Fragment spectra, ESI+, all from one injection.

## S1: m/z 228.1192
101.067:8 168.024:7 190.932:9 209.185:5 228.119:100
Ion formula probably C9H19NNaO4+. This ion alone may not settle the call. Observed at 3.1 min.

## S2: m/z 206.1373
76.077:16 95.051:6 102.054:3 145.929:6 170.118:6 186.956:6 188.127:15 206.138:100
[M+H]+ of C9H19NO4, probably Dexpanthenol, CC(C)(CO)C(O)C(=O)NCCCO. Likely class: Fatty Acyls. Confidence 0.81. Observed at 3.6 min.
Annotated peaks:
- m/z 76.077 C3H10NO+ (loss of C6H10O3)
- m/z 102.054 C4H8NO2+ (piece *C(=O)NCCCO)
- m/z 170.118 C9H16NO2+ (loss of 2 H2O)
- m/z 188.127 C9H18NO3+ (loss of H2O)
- m/z 206.138 C9H20NO4+ precursor
Chance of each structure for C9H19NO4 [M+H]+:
- 81% Dexpanthenol, CC(C)(CO)C(O)C(=O)NCCCO
- 19% not listed

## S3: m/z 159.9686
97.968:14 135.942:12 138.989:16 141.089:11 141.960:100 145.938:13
Ion formula probably C4H2NO4S+. This scan alone may not settle the call. Confidence 0.79. Observed at 1.8 min.
Annotated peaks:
- m/z 97.968 C3NOS+ (loss of CH2O3)
- m/z 141.960 C4NO3S+ (loss of H2O)

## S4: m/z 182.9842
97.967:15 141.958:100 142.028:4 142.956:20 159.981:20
Reads as inorganic or metal-containing ion. This scan alone may not settle the call. Confidence 0.78. Observed at 3.6 min.

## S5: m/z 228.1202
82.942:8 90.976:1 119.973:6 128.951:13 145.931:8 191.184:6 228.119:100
Ion formula C9H19NNaO4+; adduct and structure open. This ion alone may not settle the call. Observed at 4.3 min.

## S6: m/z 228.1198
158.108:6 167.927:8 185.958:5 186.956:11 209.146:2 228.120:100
Ion formula C9H19NNaO4+; adduct and structure open. This ion alone may not settle the call. Observed at 4.3 min.

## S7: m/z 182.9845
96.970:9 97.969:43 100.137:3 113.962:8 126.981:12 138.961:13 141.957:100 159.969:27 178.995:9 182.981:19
Reads as inorganic or metal-containing ion. Confidence 0.80. Observed at 3.1 min.

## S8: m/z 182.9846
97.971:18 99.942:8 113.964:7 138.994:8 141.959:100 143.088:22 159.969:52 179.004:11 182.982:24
Reads as inorganic or metal-containing ion. Confidence 0.80. Observed at 3.7 min.

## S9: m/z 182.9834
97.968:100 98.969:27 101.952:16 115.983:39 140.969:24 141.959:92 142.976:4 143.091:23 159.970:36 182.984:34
Reads as inorganic or metal-containing ion. This scan alone may not settle the call. Confidence 0.67. Observed at 3.6 min.

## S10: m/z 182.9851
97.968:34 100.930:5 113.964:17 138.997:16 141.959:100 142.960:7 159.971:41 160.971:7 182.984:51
Reads as inorganic or metal-containing ion. Confidence 0.80. Observed at 1.9 min.

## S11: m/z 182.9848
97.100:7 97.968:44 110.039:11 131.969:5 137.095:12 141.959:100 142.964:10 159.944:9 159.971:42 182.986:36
Reads as inorganic or metal-containing ion. Confidence 0.80. Observed at 4.0 min.

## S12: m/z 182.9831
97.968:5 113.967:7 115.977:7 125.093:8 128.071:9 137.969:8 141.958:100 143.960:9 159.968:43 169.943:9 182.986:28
Reads as inorganic or metal-containing ion. Confidence 0.80. Observed at 3.8 min.

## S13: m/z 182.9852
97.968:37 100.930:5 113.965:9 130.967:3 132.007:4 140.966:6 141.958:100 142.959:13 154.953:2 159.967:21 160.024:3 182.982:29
Reads as inorganic or metal-containing ion. Confidence 0.80. Observed at 2.0 min.

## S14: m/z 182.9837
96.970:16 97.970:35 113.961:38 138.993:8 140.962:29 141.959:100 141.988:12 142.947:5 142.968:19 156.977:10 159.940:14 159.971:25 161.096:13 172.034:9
Reads as inorganic or metal-containing ion. Confidence 0.80. Observed at 3.8 min.

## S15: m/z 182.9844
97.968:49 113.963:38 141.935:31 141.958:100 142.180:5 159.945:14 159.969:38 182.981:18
Reads as inorganic or metal-containing ion. Confidence 0.80. Observed at 2.5 min.

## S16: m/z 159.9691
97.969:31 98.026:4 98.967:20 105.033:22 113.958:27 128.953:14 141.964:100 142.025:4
Ion formula probably C4H2NO4S+. This scan alone may not settle the call. Much of the strong signal is not assigned to this ion. Observed at 1.7 min.

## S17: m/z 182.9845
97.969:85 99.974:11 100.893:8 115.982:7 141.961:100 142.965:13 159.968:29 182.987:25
Reads as inorganic or metal-containing ion. Confidence 0.80. Observed at 1.9 min.

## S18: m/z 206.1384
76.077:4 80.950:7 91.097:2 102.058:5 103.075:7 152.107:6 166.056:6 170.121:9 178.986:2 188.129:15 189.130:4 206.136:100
Ion formula C9H20NO4+; adduct and structure open. This scan alone may not settle the call. Observed at 4.2 min.

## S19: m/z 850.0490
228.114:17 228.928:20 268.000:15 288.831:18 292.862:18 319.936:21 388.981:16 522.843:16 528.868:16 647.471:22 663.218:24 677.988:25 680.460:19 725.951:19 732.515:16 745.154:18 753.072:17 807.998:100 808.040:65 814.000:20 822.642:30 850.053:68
Neutral losses: C2H2O to 808.040, C3H6 to 807.998. Observed at 3.4 min.

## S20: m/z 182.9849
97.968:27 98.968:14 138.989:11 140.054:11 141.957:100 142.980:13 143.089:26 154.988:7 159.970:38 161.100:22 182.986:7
Probably not a sample metabolite as such: iron adduct ion, FeC5H7N2O2+. Confidence 0.70. Observed at 3.4 min.

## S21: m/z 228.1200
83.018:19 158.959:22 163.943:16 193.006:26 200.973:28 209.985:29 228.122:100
Ion formula probably C11H18NO4+. This scan alone may not settle the call. Much of the strong signal is not assigned to this ion. Observed at 2.0 min.

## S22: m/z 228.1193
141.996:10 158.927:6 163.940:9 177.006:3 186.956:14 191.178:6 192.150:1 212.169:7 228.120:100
Ion formula probably C9H19NNaO4+. This ion alone may not settle the call. Observed at 3.8 min.

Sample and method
Mass spectrometer: maXis
Sample: run type: blank
Data set: skin swabs
Accession: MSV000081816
